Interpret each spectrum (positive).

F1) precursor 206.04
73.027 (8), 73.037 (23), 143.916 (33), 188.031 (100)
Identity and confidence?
Likely inorganic or metal-containing ion. A better scan would help confirm this. RT = 9.0 min

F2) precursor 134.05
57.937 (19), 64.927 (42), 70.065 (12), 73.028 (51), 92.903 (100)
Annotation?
Likely inorganic or metal-containing ion. A better scan would help confirm this. RT = 9.0 min

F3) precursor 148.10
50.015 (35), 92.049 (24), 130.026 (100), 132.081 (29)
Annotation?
Likely inorganic or metal-containing ion. A better scan would help confirm this. RT = 9.0 min

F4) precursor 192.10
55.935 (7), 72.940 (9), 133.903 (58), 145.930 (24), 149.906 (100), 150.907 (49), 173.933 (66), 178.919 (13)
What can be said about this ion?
Likely inorganic or metal-containing ion. A better scan would help confirm this. RT = 9.0 min

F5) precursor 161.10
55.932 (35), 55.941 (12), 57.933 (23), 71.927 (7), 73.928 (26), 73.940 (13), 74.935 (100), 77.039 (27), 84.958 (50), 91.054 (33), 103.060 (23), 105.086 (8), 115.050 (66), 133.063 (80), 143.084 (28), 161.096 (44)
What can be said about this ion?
Likely inorganic or metal-containing ion. A better scan would help confirm this. RT = 9.0 min

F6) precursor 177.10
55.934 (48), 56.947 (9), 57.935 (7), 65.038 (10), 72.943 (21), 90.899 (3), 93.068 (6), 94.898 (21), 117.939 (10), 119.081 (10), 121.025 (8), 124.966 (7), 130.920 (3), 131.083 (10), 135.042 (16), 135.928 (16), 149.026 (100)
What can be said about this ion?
Likely inorganic or metal-containing ion. A better scan would help confirm this. RT = 9.0 min

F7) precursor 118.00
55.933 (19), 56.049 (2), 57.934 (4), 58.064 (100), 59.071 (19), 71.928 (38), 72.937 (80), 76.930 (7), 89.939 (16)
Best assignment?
Likely inorganic or metal-containing ion. RT = 9.0 min

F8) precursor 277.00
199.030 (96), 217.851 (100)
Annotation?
Likely inorganic or metal-containing ion. A better scan would help confirm this. RT = 9.1 min

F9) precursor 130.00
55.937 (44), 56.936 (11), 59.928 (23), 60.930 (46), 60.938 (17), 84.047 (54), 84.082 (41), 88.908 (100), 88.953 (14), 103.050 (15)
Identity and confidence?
Likely inorganic or metal-containing ion. A better scan would help confirm this. RT = 9.1 min

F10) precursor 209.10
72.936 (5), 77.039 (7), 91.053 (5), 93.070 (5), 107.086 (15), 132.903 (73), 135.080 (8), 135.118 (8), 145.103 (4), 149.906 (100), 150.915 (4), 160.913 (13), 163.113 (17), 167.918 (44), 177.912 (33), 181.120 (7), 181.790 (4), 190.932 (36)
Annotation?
Likely inorganic or metal-containing ion. RT = 9.1 min

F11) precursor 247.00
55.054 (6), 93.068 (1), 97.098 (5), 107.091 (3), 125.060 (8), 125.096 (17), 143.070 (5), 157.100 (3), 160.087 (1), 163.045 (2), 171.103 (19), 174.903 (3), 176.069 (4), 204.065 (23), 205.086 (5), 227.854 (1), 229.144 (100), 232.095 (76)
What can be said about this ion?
Not annotated. RT = 9.1 min

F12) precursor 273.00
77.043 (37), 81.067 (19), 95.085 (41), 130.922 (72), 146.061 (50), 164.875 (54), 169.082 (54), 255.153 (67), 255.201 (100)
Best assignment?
Likely inorganic or metal-containing ion. A better scan would help confirm this. RT = 9.1 min

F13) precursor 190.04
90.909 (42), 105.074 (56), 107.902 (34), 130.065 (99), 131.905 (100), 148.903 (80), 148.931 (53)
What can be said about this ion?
Likely inorganic or metal-containing ion. A better scan would help confirm this. RT = 9.1 min

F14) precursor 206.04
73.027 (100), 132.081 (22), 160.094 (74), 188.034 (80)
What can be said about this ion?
Likely inorganic or metal-containing ion. A better scan would help confirm this. RT = 9.1 min

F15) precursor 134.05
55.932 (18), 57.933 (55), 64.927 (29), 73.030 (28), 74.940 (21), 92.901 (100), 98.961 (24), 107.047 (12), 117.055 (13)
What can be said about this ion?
Likely inorganic or metal-containing ion. RT = 9.1 min

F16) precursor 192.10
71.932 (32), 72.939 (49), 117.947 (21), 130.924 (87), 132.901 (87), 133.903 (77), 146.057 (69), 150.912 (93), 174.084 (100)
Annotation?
Likely inorganic or metal-containing ion. A better scan would help confirm this. RT = 9.1 min

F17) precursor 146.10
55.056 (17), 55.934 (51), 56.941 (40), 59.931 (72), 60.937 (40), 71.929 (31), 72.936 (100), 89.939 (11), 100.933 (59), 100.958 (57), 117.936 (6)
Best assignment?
Likely inorganic or metal-containing ion. The spectrum may be mixed. RT = 9.1 min

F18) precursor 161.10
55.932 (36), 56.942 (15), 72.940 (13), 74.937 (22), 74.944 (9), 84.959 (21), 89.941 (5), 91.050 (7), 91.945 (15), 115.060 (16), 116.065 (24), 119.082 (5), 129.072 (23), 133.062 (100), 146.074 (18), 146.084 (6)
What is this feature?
Likely inorganic or metal-containing ion. A better scan would help confirm this. RT = 9.1 min

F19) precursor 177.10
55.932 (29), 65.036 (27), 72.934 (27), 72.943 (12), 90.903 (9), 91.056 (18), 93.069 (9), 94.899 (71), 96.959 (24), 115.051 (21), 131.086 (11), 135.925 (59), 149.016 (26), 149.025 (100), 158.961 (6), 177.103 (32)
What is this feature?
Likely inorganic or metal-containing ion. A better scan would help confirm this. RT = 9.1 min

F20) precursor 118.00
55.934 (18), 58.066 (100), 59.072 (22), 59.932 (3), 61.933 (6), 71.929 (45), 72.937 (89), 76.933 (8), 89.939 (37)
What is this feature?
Likely inorganic or metal-containing ion. RT = 9.1 min

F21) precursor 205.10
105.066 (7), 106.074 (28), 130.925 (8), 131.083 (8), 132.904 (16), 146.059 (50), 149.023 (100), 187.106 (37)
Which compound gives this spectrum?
By mass alone: 105.066 C3H9N2O2+. RT = 9.1 min

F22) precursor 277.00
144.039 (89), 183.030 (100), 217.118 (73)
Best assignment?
Likely inorganic or metal-containing ion. A better scan would help confirm this. RT = 9.1 min

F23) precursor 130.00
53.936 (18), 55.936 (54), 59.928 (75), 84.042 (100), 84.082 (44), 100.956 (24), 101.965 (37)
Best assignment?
Likely inorganic or metal-containing ion. RT = 9.1 min

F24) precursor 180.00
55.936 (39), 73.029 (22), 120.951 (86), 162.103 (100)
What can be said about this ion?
Likely inorganic or metal-containing ion. A better scan would help confirm this. RT = 9.1 min

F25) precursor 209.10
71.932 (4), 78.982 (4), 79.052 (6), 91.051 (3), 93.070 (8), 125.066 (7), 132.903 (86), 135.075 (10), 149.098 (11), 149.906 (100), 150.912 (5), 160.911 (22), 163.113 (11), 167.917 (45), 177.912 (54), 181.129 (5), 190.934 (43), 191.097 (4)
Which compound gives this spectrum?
Likely inorganic or metal-containing ion. RT = 9.1 min

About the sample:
Sample origin: Mus musculus
Acquired on: ABI Sciex 5600 TripleTOF
This injection: genotype: Ahr heterozygous (Ahr+/-); treatment: none (chow diet); material: serum; chromatography: Reversed phase; ACQUITY UPLC BEH C18 (100 x 2.1mm,1.7um)
Dataset: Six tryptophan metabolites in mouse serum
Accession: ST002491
